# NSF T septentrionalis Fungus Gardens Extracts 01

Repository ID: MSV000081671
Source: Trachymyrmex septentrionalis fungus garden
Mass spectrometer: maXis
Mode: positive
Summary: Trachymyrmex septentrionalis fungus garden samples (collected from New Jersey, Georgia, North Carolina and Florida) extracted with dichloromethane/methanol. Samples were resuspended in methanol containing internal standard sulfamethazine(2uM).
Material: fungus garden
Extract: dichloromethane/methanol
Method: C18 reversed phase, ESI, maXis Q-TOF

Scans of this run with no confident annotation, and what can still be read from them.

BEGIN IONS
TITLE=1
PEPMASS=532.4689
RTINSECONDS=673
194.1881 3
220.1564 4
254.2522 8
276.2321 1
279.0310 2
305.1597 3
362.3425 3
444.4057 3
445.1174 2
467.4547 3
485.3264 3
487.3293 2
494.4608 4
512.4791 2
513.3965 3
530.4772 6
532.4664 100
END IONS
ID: Ion formula C32H63NNaO3+; adduct and structure open. This ion alone may not settle the call.

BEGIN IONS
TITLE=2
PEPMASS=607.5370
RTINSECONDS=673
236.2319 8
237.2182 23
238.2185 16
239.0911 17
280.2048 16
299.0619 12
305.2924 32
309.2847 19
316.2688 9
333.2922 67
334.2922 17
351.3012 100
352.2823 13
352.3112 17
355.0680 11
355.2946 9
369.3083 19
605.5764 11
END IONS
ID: Tentative composition C37H71N2O4+. This scan alone may not settle the call.

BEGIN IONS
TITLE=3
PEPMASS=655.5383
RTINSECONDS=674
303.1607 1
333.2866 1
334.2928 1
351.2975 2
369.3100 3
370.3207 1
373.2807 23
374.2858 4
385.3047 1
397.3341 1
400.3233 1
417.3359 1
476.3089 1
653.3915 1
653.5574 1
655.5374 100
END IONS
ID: Tentative composition C41H71N2O4+. This scan alone may not settle the call.

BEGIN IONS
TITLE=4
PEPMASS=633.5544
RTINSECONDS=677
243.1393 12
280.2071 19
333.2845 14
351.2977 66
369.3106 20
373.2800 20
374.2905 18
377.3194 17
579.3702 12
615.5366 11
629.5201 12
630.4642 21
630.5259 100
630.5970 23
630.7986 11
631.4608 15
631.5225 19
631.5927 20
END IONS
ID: Ion formula C39H73N2O4+; adduct and structure open. This scan alone may not settle the call. Some main peaks are unassigned, so the spectrum may be mixed.

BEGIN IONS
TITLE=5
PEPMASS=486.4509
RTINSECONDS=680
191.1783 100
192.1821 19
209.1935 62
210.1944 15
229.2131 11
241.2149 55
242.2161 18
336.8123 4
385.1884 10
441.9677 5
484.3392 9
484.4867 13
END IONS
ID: Ion C29H60NO4+, likely [M+NH4]+ of C29H56O4; structure open. Likely class: Fatty Acyls. (p = 0.83).
Annotated peaks: m/z 241.2149 C15H29O2+; m/z 191.1783 C14H23+
Candidates for C29H56O4 [M+NH4]+, with the chance of each: 3-tetradecanoyloxypentadecanoic acid, CCCCCCCCCCCCCC(=O)OC(CCCCCCCCCCCC)CC(=O)O (0.06); methyl (3R)-3-tetradecanoyloxytetradecanoate, CCCCCCCCCCCCCC(=O)OC(CCCCCCCCCCC)CC(=O)OC (0.04); something else (0.90)

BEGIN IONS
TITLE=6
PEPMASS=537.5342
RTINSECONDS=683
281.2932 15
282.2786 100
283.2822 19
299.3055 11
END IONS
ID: [M+H]+ of C34H68N2O2; a weak lead is N-[2-(hexadecanoylamino)ethyl]hexadecanamide, CCCCCCCCCCCCCCCC(=O)NCCNC(=O)CCCCCCCCCCCCCCC or something close to it. Likely class: Fatty Acyls. (p = 0.68).
Annotated peaks: m/z 299.3055 C18H39N2O+; m/z 282.2786 C18H36NO+
Candidates for C34H68N2O2 [M+H]+, with the chance of each: N-[2-(hexadecanoylamino)ethyl]hexadecanamide, CCCCCCCCCCCCCCCC(=O)NCCNC(=O)CCCCCCCCCCCCCCC (0.68); something else (0.32)

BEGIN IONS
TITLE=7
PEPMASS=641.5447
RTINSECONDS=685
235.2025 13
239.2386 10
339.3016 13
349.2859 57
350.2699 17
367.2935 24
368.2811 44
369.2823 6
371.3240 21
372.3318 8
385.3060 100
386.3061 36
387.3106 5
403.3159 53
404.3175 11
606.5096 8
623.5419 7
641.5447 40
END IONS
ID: Ion C37H73N2O6+, likely [M+H]+ of C37H72N2O6; structure open. (p = 0.86).
Annotated peaks: m/z 641.5447 C37H73N2O6+ precursor; m/z 606.5096 C37H68NO5+ loss of H2O + NH3; m/z 403.3159 C21H43N2O5+; m/z 385.3060 C21H41N2O4+; m/z 367.2935 C21H39N2O3+; m/z 350.2699 C21H36NO3+; m/z 349.2859 C21H37N2O2+; m/z 339.3016 C20H39N2O2+; m/z 235.2025 C11H27N2O3+

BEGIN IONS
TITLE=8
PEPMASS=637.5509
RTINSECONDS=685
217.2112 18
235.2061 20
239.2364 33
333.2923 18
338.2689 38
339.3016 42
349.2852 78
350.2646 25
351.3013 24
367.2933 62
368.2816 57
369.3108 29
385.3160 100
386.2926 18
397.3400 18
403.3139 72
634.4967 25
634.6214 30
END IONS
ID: Tentative composition C38H73N2O5+. This scan alone may not settle the call.

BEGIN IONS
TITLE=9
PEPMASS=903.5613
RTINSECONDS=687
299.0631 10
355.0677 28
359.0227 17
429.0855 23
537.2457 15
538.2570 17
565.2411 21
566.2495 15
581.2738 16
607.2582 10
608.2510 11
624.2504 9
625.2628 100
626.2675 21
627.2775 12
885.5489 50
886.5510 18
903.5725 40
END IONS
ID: Likely siloxane background ion. This scan alone may not settle the call. (p = 0.93)

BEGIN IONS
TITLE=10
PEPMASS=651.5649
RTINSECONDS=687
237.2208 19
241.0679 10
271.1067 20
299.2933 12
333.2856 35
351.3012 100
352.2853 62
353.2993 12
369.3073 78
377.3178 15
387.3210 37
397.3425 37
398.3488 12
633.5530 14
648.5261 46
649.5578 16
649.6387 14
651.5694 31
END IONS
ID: Ion C39H75N2O5+, likely [M+H]+ of C39H74N2O5; structure open. This scan alone may not settle the call. (p = 0.84).
Annotated peaks: m/z 651.5694 C39H75N2O5+ precursor; m/z 633.5530 C39H73N2O4+ loss of H2O; m/z 397.3425 C23H45N2O3+; m/z 387.3210 C21H43N2O4+; m/z 352.2853 C21H38NO3+; m/z 351.3012 C21H39N2O2+; m/z 299.2933 C19H39O2+; m/z 237.2208 C16H29O+
Candidates for C39H74N2O5 [M+H]+, with the chance of each: CCCCCCCCC=CCCCCCCCC(=O)OC(CCCCCCCCCCCCC)CC(=O)NC(CCCN)C(=O)O (in silico) (0.07); CCCCCCCCC=CCCCCCCCC(=O)OC(CCCCCCCC)CCCCCCC(=O)NC(CCCN)C(=O)O (0.06); something else (0.87)

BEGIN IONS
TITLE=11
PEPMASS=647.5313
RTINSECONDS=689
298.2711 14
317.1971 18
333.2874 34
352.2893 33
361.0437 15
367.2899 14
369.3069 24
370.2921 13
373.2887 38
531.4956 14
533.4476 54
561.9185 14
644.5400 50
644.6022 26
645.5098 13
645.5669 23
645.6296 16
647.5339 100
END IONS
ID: Tentative composition C39H71N2O5+. This scan alone may not settle the call.

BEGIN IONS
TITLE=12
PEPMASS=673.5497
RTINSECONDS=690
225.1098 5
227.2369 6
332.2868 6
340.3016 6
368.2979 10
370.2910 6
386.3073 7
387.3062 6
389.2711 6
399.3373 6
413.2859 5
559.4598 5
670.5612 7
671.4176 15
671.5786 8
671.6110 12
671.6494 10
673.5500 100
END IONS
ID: Tentative composition C39H74N2NaO5+. This ion alone may not settle the call.

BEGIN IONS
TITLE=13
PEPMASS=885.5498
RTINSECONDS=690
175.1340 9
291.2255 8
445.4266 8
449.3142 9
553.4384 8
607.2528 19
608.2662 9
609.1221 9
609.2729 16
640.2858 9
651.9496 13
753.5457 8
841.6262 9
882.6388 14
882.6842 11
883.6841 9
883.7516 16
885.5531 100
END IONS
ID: Tentative composition C55H73N4O6+.

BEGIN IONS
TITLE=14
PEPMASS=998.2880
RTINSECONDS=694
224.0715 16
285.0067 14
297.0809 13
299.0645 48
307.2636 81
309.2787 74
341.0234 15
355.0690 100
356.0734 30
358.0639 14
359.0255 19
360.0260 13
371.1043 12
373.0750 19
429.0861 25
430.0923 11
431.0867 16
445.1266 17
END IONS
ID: Likely siloxane background ion. This scan alone may not settle the call. (p = 0.93)

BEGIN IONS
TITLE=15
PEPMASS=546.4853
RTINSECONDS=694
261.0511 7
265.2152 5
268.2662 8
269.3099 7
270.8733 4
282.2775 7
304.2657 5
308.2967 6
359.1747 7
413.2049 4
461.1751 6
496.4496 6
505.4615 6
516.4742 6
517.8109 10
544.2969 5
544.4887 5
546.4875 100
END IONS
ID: Ion formula C33H65NNaO3+; adduct and structure open. This ion alone may not settle the call.

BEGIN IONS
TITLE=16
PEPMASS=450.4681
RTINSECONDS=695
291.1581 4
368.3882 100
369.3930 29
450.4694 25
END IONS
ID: Ion C30H60NO+, likely [M+H]+ of C30H59NO; structure open. This scan alone may not settle the call. (p = 0.70).
Annotated peaks: m/z 450.4694 C30H60NO+ precursor; m/z 368.3882 C24H50NO+ loss of C6H10

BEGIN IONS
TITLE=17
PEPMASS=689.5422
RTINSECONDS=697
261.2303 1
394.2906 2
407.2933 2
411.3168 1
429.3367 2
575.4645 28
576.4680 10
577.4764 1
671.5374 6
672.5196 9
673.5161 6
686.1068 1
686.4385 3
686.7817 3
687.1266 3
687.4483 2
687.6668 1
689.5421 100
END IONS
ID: Ion C39H74N2NaO6+, likely [M+Na]+ of C39H74N2O6; structure open. This ion alone may not settle the call. (p = 0.80).
Annotated peaks: m/z 689.5421 C39H74N2NaO6+ precursor; m/z 672.5196 C39H71NNaO6+ loss of NH3; m/z 394.2906 C21H41NNaO4+; m/z 261.2303 C15H30N2Na+

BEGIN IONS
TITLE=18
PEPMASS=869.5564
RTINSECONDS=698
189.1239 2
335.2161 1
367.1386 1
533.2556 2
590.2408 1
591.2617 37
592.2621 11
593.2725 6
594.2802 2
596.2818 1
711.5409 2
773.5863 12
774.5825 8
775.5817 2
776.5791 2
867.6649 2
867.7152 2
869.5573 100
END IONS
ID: Tentative composition C55H73N4O5+. (p = 0.57).
Annotated peaks: m/z 869.5573 C55H73N4O5+ precursor; m/z 593.2725 C35H37N4O5+; m/z 591.2617 C35H35N4O5+; m/z 189.1239 C8H17N2O3+
Candidates for C55H72N4O5 [M+H]+, with the chance of each: C=CC1=C(C)c2cc3[nH]c(c4c5[nH]c(cc6nc(cc1n2)C(C)=C6CC)c(C)c5C(O)=C4C(=O)OC)C(CCC(=O)OCC=C(C)CCC=C(C)CCCC(C)CCCC(C)C)C3C (0.09); C=Cc1c(C)c2cc3nc(c4c5[nH]c(cc6nc(cc1[nH]2)C(C)=C6CC)c(C)c5C(O)=C4C(=O)OC)C(CCC(=O)OCC=C(C)CCC=C(C)CCCC(C)CCCC(C)C)C3C (0.08); C=CC1=C(C)c2cc3[nH]c(c4c5[nH]c(cc6nc(cc1n2)C(C)=C6C=C)c(C)c5C(O)=C4C(=O)OC)C(CCC(=O)OCC=C(C)CCCC(C)CCCC(C)CCCC(C)C)C3C (0.06); C=CC1=C(C)c2cc3[nH]c(cc4nc(c5c6[nH]c(cc1n2)c(C)c6C(=O)C5C(=O)OC)C(CCC(=O)OCC=C(C)CCCC(C)CCCC(C)CCCC(C)C)C4C)c(C)c3C=C (0.06); C=Cc1c(C)c2cc3nc(c4c5[nH]c(cc6nc(cc1[nH]2)C(C)=C6CC)c(C)c5C(=O)C4C(=O)OC)C(CCC(=O)OCC=C(C)CCCC(C)CCCC(C)CCCC(C)C)=C3C (0.03); something else (0.68)

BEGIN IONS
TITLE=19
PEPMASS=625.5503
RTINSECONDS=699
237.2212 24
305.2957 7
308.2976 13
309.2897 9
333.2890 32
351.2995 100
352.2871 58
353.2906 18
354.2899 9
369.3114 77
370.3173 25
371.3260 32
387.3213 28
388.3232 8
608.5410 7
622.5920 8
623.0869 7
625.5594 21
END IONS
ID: [M+H]+ of C37H72N2O5; a weak lead is CCCCCCCCCCCCCCCC(=O)OC(CCCCCCCCCCCCC)CC(=O)NC(CCCN)C(=O)O or something close to it. Likely class: Carboxylic acids and derivatives. (p = 0.50).
Annotated peaks: m/z 387.3213 C21H43N2O4+; m/z 371.3260 C21H43N2O3+; m/z 369.3114 C21H41N2O3+; m/z 351.2995 C21H39N2O2+; m/z 333.2890 C21H37N2O+; m/z 309.2897 C19H37N2O+; m/z 305.2957 C20H37N2+; m/z 237.2212 C16H29O+
Candidates for C37H72N2O5 [M+H]+, with the chance of each: CCCCCCCCCCCCCCCC(=O)OC(CCCCCCCCCCCCC)CC(=O)NC(CCCN)C(=O)O (0.13); CCCCCCCCCCCCCCCC(=O)OC(CCCCCCCC)CCCCCCC(=O)NC(CCCN)C(=O)O (0.04); something else (0.83)

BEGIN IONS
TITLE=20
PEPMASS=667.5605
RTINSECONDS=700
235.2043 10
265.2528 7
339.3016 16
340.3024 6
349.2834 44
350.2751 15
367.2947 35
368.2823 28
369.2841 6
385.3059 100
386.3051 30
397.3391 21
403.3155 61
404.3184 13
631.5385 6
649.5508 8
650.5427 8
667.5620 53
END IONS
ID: Ion C39H75N2O6+, likely [M+H]+ of C39H74N2O6; structure open. (p = 0.86).
Annotated peaks: m/z 667.5620 C39H75N2O6+ precursor; m/z 649.5508 C39H73N2O5+ loss of H2O; m/z 631.5385 C39H71N2O4+ loss of 2 H2O; m/z 403.3155 C21H43N2O5+; m/z 385.3059 C21H41N2O4+; m/z 367.2947 C21H39N2O3+; m/z 349.2834 C21H37N2O2+; m/z 339.3016 C20H39N2O2+; m/z 265.2528 C18H33O+; m/z 235.2043 C16H27O+

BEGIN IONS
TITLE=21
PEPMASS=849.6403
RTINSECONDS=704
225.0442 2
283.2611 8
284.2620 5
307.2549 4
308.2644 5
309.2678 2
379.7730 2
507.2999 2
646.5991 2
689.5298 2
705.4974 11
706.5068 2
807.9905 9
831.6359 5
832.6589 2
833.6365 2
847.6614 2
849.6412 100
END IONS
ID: Tentative composition C48H90NaO10+. This ion alone may not settle the call.

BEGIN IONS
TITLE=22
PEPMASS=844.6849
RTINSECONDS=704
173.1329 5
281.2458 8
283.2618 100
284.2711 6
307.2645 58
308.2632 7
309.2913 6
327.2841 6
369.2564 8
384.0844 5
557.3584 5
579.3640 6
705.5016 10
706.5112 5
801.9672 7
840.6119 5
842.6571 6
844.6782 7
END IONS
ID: Tentative composition C48H94NO10+. This scan alone may not settle the call. (p = 0.72).
Annotated peaks: m/z 844.6782 C48H94NO10+ precursor; m/z 369.2564 C28H33+; m/z 283.2618 C18H35O2+; m/z 173.1329 C13H17+

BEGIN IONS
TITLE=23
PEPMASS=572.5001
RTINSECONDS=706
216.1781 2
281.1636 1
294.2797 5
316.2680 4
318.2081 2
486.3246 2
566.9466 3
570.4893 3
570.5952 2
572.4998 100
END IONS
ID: Ion formula C35H67NNaO3+; adduct and structure open. This ion alone may not settle the call.

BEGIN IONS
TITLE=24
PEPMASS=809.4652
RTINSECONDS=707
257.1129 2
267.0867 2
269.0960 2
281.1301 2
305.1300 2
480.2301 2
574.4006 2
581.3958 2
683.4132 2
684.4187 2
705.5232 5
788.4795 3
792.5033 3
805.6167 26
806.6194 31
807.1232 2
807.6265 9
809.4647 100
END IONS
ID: Tentative composition C41H70NaO14+. This scan alone may not settle the call.

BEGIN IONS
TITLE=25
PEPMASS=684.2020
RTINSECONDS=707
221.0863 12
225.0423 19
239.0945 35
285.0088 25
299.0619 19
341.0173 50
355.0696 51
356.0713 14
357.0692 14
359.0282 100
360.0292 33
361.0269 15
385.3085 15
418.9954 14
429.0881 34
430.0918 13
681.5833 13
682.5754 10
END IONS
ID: Likely siloxane background ion. (p = 0.95)
